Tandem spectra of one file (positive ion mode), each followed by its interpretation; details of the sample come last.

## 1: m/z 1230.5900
1) 155.0704 10000 (C8H11O3+)
2) 141.0548 2090 (C7H9O3+)
3) 173.0809 1700 (C8H13O4+)
4) 199.0966 1564 (C10H15O4+)
5) 111.0439 1293 (C6H7O2+)
6) 95.0493 1255 (C6H7O+)
7) 99.0441 1119 (C5H7O2+)
8) 81.0337 1023 (C5H5O+)
9) 125.0595 650 (C7H9O2+)
10) 109.0285 583 (C6H5O2+)
11) 127.0757 529 (C7H11O2+)
12) 205.1066 518 (C9H17O5+)
13) 59.0498 515 (C3H7O+)
14) 113.0600 467 (C6H9O2+)
15) 87.0442 434 (C4H7O2+)
16) 97.0284 395
17) 156.0751 376
18) 85.0287 338
19) 908.0931 332
20) 75.0443 329
Annotation?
Best ion formula, uncertain: C59H92NO26+. tR 5.4 min.

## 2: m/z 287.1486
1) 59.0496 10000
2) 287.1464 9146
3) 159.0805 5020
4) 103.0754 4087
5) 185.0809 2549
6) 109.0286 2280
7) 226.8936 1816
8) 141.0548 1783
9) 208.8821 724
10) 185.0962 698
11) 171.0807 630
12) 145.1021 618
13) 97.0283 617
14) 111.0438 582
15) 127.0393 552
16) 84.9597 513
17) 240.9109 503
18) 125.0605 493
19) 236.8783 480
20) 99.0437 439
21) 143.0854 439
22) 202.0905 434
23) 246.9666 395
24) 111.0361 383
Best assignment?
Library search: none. Candidate ion formulas, none certain: C14H23O6+ (81% of fragment height). The first would be C14H22O6 as [M+H]+. If C14H23O6+: assigned ions: 185.0962 C13H13O+, 185.0809 C9H13O4+, 171.0807 C12H11O+, 159.0805 C11H11O+, 145.1021 C11H13+, 143.0854 C11H11+, 141.0548 C7H9O3+, 127.0393 C6H7O3+, 125.0605 C7H9O2+, 111.0438 C6H7O2+, 109.0286 C6H5O2+, 103.0754 C5H11O2+, 99.0437 C5H7O2+, 97.0283 C5H5O2+, 59.0496 C3H7O+. tR 5.4 min.

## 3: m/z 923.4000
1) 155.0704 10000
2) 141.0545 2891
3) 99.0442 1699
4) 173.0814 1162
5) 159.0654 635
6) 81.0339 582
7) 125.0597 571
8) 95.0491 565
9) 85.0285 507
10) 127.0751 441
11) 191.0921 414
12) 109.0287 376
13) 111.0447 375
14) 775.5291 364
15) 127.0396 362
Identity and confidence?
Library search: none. No formula scored well. Small ions: 99.0442 C5H7O2+, 85.0285 C4H5O2+, 81.0339 C5H5O+. tR 5.4 min.

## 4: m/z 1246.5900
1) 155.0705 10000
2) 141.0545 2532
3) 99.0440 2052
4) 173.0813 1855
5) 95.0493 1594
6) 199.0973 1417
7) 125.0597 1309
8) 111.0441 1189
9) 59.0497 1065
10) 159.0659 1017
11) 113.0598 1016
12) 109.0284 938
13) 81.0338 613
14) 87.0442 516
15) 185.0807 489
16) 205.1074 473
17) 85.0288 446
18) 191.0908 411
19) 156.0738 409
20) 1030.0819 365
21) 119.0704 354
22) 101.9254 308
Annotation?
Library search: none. No formula scored well. Small ions: 155.0705 C8H11O3+, 95.0493 C6H7O+, 87.0442 C4H7O2+, 81.0338 C5H5O+, 59.0497 C3H7O+. tR 5.4 min.

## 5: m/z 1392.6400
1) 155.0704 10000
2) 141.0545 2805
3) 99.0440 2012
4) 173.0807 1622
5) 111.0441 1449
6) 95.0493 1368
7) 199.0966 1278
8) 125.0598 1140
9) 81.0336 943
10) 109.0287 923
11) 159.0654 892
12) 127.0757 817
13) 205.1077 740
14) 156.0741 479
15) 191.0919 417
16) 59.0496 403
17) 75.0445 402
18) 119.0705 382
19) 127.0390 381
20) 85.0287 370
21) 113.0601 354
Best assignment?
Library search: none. No formula scored well. Small ions: 155.0704 C8H11O3+, 127.0757 C7H11O2+, 125.0598 C7H9O2+, 109.0287 C6H5O2+, 95.0493 C6H7O+, 81.0336 C5H5O+. tR 5.4 min.

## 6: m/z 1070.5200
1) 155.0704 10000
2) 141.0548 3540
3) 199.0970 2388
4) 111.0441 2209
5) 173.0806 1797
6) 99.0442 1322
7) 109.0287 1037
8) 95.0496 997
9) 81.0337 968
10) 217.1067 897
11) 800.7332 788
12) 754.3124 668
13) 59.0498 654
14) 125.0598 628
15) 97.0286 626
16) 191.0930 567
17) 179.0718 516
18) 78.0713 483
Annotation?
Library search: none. No formula scored well. Small ions: 155.0704 C8H11O3+, 141.0548 C7H9O3+, 109.0287 C6H5O2+, 99.0442 C5H7O2+, 97.0286 C5H5O2+, 95.0496 C6H7O+, 81.0337 C5H5O+, 59.0498 C3H7O+. tR 5.4 min.

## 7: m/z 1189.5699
1) 155.0704 10000 (C8H11O3+)
2) 141.0547 2649 (C7H9O3+)
3) 99.0443 1753 (C5H7O2+)
4) 173.0810 1322 (C8H13O4+)
5) 156.0736 1256
6) 109.0286 1201 (C6H5O2+)
7) 199.0968 1132 (C10H15O4+)
8) 95.0494 1006 (C6H7O+)
9) 81.0338 952 (C5H5O+)
10) 119.0705 951 (C5H11O3+)
11) 59.0497 891 (C3H7O+)
12) 125.0600 818 (C7H9O2+)
13) 159.0656 680 (C7H11O4+)
14) 111.0442 454 (C6H7O2+)
15) 205.1078 435
16) 87.0442 434 (C4H7O2+)
17) 127.0756 412 (C7H11O2+)
18) 113.0599 358
19) 191.0911 304
20) 127.0396 303
Annotation?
Best ion formula, uncertain: C64H81N6O16+. tR 5.3 min.

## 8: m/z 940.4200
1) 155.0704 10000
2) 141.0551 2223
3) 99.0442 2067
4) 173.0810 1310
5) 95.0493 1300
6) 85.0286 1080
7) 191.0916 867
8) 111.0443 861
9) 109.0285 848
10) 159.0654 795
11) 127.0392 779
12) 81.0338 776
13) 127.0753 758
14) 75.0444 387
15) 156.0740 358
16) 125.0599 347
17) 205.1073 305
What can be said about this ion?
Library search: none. No formula scored well. Small ions: 141.0551 C7H9O3+, 127.0392 C6H7O3+, 111.0443 C6H7O2+, 109.0285 C6H5O2+, 99.0442 C5H7O2+, 95.0493 C6H7O+, 85.0286 C4H5O2+, 81.0338 C5H5O+. tR 5.4 min.

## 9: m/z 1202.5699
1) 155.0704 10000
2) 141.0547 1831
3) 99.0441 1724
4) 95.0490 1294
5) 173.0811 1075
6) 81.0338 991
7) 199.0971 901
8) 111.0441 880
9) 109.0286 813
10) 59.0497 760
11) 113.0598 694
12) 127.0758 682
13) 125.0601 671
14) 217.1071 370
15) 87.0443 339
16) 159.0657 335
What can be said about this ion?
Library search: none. No formula scored well. Small ions: 127.0758 C7H11O2+, 125.0601 C7H9O2+, 113.0598 C6H9O2+, 109.0286 C6H5O2+, 99.0441 C5H7O2+, 81.0338 C5H5O+, 59.0497 C3H7O+. tR 5.4 min.

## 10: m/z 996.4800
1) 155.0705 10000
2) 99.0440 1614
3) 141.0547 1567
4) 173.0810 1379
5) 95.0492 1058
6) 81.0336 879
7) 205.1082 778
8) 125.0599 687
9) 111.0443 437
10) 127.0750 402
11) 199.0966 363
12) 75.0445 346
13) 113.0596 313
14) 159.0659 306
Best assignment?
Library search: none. No formula scored well. Small ions: 155.0705 C8H11O3+, 125.0599 C7H9O2+, 81.0336 C5H5O+. tR 5.4 min.

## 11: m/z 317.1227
1) 141.0548 10000 (C7H9O3+)
2) 81.0336 7266 (C5H5O+)
3) 109.0286 7017 (C6H5O2+)
4) 111.0440 4333 (C6H7O2+)
5) 97.0284 4304 (C5H5O2+)
6) 317.1228 3826 (C14H21O8+ (precursor))
7) 99.0441 3818 (C5H7O2+)
8) 85.0284 3506 (C4H5O2+)
9) 127.0388 3350 (C6H7O3+)
10) 113.0598 3159 (C6H9O2+)
11) 271.2054 3003
12) 69.0339 2401 (C4H5O+)
13) 155.0702 2278 (C8H11O3+)
14) 71.0495 2046 (C4H7O+)
15) 125.0598 1920 (C7H9O2+)
16) 97.0649 981 (C6H9O+)
17) 85.0648 968 (C5H9O+)
18) 123.0440 919 (C7H7O2+)
19) 215.1431 812
20) 139.0394 801 (C7H7O3+)
21) 95.0493 798 (C6H7O+)
22) 75.0442 794 (C3H7O2+)
23) 253.1967 787
24) 93.0336 726 (C6H5O+)
25) 159.0656 722 (C7H11O4+)
26) 195.0656 674 (C10H11O4+)
27) 299.2004 656
28) 59.0496 654 (C3H7O+)
Which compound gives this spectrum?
Best ion formula, uncertain: C14H21O8+. tR 5.3 min.

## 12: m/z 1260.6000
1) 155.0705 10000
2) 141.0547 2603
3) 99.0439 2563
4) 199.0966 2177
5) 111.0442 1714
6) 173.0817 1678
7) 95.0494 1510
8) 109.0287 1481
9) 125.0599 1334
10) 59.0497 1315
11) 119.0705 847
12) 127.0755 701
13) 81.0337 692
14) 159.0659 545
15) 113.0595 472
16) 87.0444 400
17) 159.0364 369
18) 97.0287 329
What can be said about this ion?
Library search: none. No formula scored well. Small ions: 155.0705 C8H11O3+, 127.0755 C7H11O2+, 125.0599 C7H9O2+, 119.0705 C5H11O3+, 111.0442 C6H7O2+, 109.0287 C6H5O2+, 95.0494 C6H7O+, 81.0337 C5H5O+, 59.0497 C3H7O+. tR 5.4 min.

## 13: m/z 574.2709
1) 155.0704 10000 (C8H11O3+)
2) 99.0440 2754 (C5H7O2+)
3) 141.0547 2559 (C7H9O3+)
4) 173.0809 1229 (C8H13O4+)
5) 111.0442 1168 (C6H7O2+)
6) 95.0493 1134 (C6H7O+)
7) 159.0657 1107 (C7H11O4+)
8) 81.0337 1093 (C5H5O+)
9) 109.0286 1044 (C6H5O2+)
10) 127.0756 854 (C7H11O2+)
11) 85.0286 841 (C4H5O2+)
12) 113.0596 766 (C6H9O2+)
13) 125.0599 754 (C7H9O2+)
14) 127.0389 735 (C6H7O3+)
15) 87.0441 711 (C4H7O2+)
16) 97.0287 399
17) 191.0913 345
18) 75.0443 340
19) 71.0495 304
Which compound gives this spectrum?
Ion C23H44NO15+, likely [M+NH4]+ of C23H40O15; structure open. tR 5.4 min.

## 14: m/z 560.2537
1) 155.0705 10000 (C8H11O3+)
2) 99.0443 3718 (C5H7O2+)
3) 141.0550 3542 (C7H9O3+)
4) 85.0286 2147 (C4H5O2+)
5) 95.0494 1865 (C6H7O+)
6) 109.0287 1226 (C6H5O2+)
7) 127.0390 1103 (C6H7O3+)
8) 159.0652 1041 (C7H11O4+)
9) 81.0336 845 (C5H5O+)
10) 156.0740 828
11) 111.0441 707 (C6H7O2+)
12) 69.0341 667 (C4H5O+)
13) 125.0599 622 (C7H9O2+)
14) 127.0759 602 (C7H11O2+)
15) 268.2512 537
16) 119.0483 524 (C8H7O+)
17) 139.1549 519
18) 395.3174 479
19) 75.0445 475 (C3H7O2+)
What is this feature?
Ion C22H42NO15+, likely [M+NH4]+ of C22H38O15; structure open. tR 5.4 min.

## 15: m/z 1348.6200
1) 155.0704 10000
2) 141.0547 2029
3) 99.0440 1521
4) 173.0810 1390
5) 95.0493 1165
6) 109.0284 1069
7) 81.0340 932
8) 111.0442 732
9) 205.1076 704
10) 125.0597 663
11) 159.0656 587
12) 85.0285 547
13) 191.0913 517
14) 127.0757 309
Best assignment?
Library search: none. No formula scored well. Small ions: 155.0704 C8H11O3+, 111.0442 C6H7O2+, 95.0493 C6H7O+, 85.0285 C4H5O2+, 81.0340 C5H5O+. tR 5.4 min.

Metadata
Organism or sample type: Homo sapiens
Instrument: Q Exactive
This injection: time: 19:00 h; extract: 80% methanol; material: saliva
Data set: SEED - Saliva Dataset
MassIVE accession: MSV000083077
